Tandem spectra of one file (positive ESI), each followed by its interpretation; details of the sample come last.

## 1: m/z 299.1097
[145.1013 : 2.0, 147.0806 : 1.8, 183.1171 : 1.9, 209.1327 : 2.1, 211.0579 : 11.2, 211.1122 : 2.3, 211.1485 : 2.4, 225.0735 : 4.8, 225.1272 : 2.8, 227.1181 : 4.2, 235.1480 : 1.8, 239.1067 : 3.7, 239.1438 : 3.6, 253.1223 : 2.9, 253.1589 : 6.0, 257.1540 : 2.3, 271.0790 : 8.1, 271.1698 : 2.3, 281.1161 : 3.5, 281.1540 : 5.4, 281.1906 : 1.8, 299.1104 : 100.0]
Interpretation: Reads as calcium adduct ion (CaC12H23N2O2S+). (p = 0.62). Retention 908 s.

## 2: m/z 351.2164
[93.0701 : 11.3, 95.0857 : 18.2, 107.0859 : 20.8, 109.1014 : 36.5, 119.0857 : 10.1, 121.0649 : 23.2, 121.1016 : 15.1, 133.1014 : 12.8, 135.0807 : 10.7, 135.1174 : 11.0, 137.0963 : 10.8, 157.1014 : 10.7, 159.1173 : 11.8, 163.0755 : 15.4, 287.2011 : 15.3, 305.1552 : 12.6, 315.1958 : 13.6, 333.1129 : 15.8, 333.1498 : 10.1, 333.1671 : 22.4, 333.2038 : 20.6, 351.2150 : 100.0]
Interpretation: Ion C20H31O5+, likely [M+H]+ of C20H30O5; structure open. (p = 0.87). Retention 1001 s.
Peaks:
m/z 351.2150 precursor
m/z 315.1958 C20H27O3+ loss of 2 H2O
m/z 287.2011 C19H27O2+ loss of CH2O2 + H2O
m/z 163.0755 C10H11O2+
m/z 159.1173 C12H15+
m/z 157.1014 C12H13+
m/z 137.0963 C9H13O+
m/z 135.1174 C10H15+
m/z 135.0807 C9H11O+
m/z 133.1014 C10H13+
m/z 121.1016 C9H13+
m/z 121.0649 C8H9O+
m/z 119.0857 C9H11+
m/z 109.1014 C8H13+
m/z 107.0859 C8H11+
m/z 95.0857 C7H11+
m/z 93.0701 C7H9+

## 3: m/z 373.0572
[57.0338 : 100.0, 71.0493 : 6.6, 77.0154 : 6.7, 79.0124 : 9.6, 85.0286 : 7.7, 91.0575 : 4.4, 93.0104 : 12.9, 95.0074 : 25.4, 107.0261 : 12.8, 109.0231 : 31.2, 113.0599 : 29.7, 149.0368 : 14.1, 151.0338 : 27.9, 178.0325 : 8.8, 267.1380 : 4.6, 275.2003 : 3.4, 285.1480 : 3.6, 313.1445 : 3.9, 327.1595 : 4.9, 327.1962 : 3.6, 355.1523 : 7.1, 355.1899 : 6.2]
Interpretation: By mass alone: 113.0599 C6H9O2+, 85.0286 C4H5O2+, 71.0493 C4H7O+, 57.0338 C3H5O+. Retention 862 s.

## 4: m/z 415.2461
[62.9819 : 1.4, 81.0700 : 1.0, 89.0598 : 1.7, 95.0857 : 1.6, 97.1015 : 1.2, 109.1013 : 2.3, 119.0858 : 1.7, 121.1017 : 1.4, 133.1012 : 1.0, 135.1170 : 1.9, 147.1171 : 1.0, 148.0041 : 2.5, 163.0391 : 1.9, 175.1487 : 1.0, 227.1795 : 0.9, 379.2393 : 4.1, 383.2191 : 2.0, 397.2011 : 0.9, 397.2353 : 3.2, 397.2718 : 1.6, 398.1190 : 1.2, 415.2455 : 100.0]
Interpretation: Mass differences fit H2O to 397.2353, CH4O to 383.2191. By mass alone: 147.1171 C11H15+, 135.1170 C10H15+, 133.1012 C10H13+, 121.1017 C9H13+, 119.0858 C9H11+, 109.1013 C8H13+, 97.1015 C7H13+, 95.0857 C7H11+, 89.0598 C4H9O2+, 81.0700 C6H9+. Retention 1149 s.

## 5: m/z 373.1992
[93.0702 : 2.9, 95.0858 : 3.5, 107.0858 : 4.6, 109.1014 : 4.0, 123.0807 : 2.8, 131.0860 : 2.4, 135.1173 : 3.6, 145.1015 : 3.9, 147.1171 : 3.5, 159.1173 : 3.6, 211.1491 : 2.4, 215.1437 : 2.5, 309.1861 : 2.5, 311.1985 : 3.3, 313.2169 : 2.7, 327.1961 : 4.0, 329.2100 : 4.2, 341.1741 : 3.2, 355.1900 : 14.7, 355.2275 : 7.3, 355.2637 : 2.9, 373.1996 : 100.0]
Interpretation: Tentative composition C20H30NaO5+. (p = 0.70). Retention 1069 s.
Possible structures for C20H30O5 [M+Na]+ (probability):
Andrographolide, C=C1CCC2C(C)(CO)C(O)CCC2(C)C1CC=C1C(=O)OCC1O (0.22)
CC12CCC3C(C)(CO)C(O)CCC3(C)C1CC(C1=CCOC1=O)O2 (0.04)
something else (0.74)
Peaks:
m/z 373.1996 precursor
m/z 355.1900 C20H28NaO4+ loss of H2O
m/z 341.1741 C19H26NaO4+ loss of CH4O
m/z 329.2100 C19H30NaO3+ loss of CO2
m/z 311.1985 C19H28NaO2+ loss of CH2O3
m/z 215.1437 C15H19O+
m/z 211.1491 C16H19+
m/z 159.1173 C12H15+
m/z 147.1171 C11H15+
m/z 145.1015 C11H13+
m/z 135.1173 C10H15+
m/z 131.0860 C10H11+
m/z 123.0807 C8H11O+
m/z 109.1014 C8H13+
m/z 107.0858 C8H11+
m/z 95.0858 C7H11+
m/z 93.0702 C7H9+

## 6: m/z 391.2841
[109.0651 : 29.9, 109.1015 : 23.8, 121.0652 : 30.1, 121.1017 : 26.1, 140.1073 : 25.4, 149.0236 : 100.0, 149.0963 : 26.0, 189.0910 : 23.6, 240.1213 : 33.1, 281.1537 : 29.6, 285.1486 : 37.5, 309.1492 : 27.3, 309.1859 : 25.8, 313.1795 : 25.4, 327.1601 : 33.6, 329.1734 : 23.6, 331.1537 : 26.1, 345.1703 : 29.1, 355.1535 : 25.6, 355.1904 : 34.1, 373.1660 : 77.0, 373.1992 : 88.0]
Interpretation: Composition C24H39O4+; not identified further. Retention 897 s.

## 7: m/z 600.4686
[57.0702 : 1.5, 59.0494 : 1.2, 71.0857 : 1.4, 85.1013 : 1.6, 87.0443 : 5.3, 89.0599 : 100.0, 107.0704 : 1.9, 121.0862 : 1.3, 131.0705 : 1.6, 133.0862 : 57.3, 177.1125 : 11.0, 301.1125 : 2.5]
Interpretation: Likely Polidocanol, CCCCCCCCCCCCOCCOCCOCCOCCOCCOCCOCCOCCOCCO or a close isomer (C30H62O10, [M+NH4]+). Class: Organooxygen compounds. (p = 0.85). Retention 1229 s.
Possible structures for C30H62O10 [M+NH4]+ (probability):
Polidocanol, CCCCCCCCCCCCOCCOCCOCCOCCOCCOCCOCCOCCOCCO (0.85)
something else (0.15)
Peaks:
m/z 177.1125 C8H17O4+
m/z 133.0862 C6H13O3+
m/z 89.0599 C4H9O2+
m/z 87.0443 C4H7O2+

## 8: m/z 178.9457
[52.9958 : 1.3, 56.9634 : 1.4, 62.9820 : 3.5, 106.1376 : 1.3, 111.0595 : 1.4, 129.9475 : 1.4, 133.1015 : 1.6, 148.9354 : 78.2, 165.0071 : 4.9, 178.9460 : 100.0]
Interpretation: Likely inorganic or metal-containing ion. A better scan would help confirm this. (p = 0.78). Retention 1327 s.

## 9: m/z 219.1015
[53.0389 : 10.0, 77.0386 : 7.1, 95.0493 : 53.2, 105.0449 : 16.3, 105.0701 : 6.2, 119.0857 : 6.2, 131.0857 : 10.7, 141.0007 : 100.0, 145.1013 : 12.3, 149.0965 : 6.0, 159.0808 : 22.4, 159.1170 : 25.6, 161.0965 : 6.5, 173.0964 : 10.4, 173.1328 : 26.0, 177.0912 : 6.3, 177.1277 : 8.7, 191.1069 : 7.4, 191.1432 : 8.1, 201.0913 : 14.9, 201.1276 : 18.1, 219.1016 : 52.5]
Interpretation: Composition C13H15O3+; not identified further. Retention 949 s.

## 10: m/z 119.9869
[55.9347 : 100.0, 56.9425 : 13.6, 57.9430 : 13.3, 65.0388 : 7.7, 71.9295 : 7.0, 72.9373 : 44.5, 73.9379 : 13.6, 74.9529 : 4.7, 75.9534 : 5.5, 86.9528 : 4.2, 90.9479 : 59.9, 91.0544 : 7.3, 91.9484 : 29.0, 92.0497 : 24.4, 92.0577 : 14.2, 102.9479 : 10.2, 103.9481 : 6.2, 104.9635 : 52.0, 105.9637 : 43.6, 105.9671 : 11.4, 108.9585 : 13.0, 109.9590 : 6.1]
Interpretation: Likely inorganic or metal-containing ion. (p = 0.80). Retention 1531 s.

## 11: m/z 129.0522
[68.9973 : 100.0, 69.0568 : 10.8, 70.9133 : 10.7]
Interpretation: Tentative composition C4H10NaO3+. Retention 1179 s.

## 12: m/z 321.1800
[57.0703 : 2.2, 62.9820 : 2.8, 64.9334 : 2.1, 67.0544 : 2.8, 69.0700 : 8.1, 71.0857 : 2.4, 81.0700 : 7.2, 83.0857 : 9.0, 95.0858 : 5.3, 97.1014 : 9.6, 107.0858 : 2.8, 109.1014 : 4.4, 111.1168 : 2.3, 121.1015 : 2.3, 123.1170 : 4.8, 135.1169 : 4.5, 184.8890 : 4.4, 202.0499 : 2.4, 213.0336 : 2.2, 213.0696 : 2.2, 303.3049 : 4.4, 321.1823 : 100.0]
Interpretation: Formula candidates: C17H25N2O4+ (74% of fragment height). By mass alone: 135.1169 C10H15+, 123.1170 C9H15+, 121.1015 C9H13+, 111.1168 C8H15+, 109.1014 C8H13+, 107.0858 C8H11+, 97.1014 C7H13+, 95.0858 C7H11+, 83.0857 C6H11+, 81.0700 C6H9+, 71.0857 C5H11+, 69.0700 C5H9+, 67.0544 C5H7+, 57.0703 C4H9+. Retention 1242 s.

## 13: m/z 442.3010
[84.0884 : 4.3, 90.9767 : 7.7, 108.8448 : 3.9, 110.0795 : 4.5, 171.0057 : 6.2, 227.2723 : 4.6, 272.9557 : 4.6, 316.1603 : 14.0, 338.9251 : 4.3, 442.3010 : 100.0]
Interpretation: Tentative composition C26H42NaO4+. What was isolated is the M+1 isotope of that ion. Retention 1400 s.

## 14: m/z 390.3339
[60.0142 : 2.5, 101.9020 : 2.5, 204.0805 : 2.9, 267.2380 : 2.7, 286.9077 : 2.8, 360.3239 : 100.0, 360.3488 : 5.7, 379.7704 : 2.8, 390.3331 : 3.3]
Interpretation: Formula candidates: C20H44N3O4+ (53% of fragment height). Mass differences fit CH2O to 360.3239. Retention 1402 s.

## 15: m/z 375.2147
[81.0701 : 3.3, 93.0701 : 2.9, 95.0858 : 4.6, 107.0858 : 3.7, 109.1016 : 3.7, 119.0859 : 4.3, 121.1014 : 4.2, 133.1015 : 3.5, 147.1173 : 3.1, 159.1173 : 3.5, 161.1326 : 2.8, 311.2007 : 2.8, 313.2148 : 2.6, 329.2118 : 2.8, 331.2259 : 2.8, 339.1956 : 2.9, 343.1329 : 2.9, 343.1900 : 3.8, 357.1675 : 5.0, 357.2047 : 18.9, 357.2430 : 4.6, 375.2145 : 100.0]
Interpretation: Ion C20H32NaO5+, likely [M+Na]+ of C20H32O5; structure open. (p = 0.71). Retention 1076 s.
Possible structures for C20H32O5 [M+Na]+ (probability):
Thromboxane A2, CCCCCC(O)C=CC1OC2CC(O2)C1CC=CCCCC(=O)O (0.11)
something else (0.89)
Peaks:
m/z 375.2145 precursor
m/z 357.2047 C20H30NaO4+ loss of H2O
m/z 343.1900 C19H28NaO4+ loss of CH4O
m/z 331.2259 C19H32NaO3+ loss of CO2
m/z 313.2148 C19H30NaO2+ loss of CH2O3
m/z 161.1326 C12H17+
m/z 159.1173 C12H15+
m/z 147.1173 C11H15+
m/z 133.1015 C10H13+
m/z 121.1014 C9H13+
m/z 119.0859 C9H11+
m/z 109.1016 C8H13+
m/z 107.0858 C8H11+
m/z 95.0858 C7H11+
m/z 93.0701 C7H9+
m/z 81.0701 C6H9+

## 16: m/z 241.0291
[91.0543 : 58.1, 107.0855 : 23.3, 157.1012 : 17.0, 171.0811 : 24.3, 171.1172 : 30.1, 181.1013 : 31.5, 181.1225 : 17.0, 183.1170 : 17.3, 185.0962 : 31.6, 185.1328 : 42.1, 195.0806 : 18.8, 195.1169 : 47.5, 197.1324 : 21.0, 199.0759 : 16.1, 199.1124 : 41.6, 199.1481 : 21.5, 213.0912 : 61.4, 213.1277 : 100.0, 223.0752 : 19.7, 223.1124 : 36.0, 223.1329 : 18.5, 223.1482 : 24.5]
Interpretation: Composition C12H10NaO2S+; not identified further. Another ion of the same compound would help confirm this. Retention 931 s.

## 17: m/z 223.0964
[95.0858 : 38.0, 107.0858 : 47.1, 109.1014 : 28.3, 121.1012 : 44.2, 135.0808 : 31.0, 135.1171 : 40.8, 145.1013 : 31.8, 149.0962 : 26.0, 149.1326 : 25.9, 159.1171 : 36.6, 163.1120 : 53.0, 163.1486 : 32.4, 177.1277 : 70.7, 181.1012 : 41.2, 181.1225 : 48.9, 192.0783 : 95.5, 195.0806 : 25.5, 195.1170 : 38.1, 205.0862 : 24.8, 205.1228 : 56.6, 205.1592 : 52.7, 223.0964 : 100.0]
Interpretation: Composition C12H15O4+; not identified further. A better scan would help confirm this. (p = 0.95). Retention 989 s.
Peaks:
m/z 223.0964 precursor
m/z 205.0862 C12H13O3+ loss of H2O
m/z 192.0783 C11H12O3+•
m/z 149.0962 C10H13O+ loss of C2H2O3
m/z 145.1013 C11H13+ loss of CH2O4
m/z 135.1171 C10H15+ loss of C2O4
m/z 135.0808 C9H11O+ loss of C3H4O3
m/z 121.1012 C9H13+
m/z 109.1014 C8H13+
m/z 107.0858 C8H11+
m/z 95.0858 C7H11+

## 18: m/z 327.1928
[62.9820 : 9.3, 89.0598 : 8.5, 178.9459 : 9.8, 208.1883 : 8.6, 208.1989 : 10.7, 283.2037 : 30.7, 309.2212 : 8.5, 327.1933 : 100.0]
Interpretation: Composition C19H28NaO3+; not identified further. Another ion of the same compound would help confirm this. Retention 1211 s.

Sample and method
Instrument: Q Exactive HF
Sample metadata: method: LC-HRMS Q Exactive HF, positive mode; material: river surface water; extract: solid-phase extraction (HLB disk), acetonitrile/water 10:90; setting: river, Luxembourg monitoring
Data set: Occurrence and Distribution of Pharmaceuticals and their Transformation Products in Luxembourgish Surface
